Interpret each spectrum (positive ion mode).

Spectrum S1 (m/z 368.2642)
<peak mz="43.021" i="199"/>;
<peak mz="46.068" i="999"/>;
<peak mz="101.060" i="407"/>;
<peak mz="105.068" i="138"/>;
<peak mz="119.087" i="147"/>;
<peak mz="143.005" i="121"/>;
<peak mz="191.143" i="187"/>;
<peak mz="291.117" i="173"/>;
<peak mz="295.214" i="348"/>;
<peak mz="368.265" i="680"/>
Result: Best ion formula, uncertain: C17H38NO7+. This spectrum alone may not be enough to confirm it. Eluted at 4.2 min.

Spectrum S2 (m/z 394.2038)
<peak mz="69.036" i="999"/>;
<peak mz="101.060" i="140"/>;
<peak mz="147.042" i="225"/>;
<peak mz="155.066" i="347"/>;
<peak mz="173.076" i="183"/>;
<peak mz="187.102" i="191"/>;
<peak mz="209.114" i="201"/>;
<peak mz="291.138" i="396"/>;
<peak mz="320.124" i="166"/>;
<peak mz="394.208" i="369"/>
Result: Composition C17H32NO9+; not identified further. A better scan would help confirm this. Much of the strong signal is not assigned to this ion. Eluted at 4.3 min.

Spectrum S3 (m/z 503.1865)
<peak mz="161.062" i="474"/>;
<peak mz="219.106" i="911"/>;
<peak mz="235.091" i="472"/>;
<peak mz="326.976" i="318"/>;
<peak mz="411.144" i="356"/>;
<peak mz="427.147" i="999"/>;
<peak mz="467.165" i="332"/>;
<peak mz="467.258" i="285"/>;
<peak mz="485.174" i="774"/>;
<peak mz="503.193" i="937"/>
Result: Mass differences fit H2O to 485.174, 2 H2O to 467.165. Eluted at 4.3 min.

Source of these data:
Source given for the study: unidentified soil organisms
Instrument: TripleTOF 5600
Method: positive mode, TripleTOF 5600
Material: soil
Data set: Nitrogen deposition soil samples
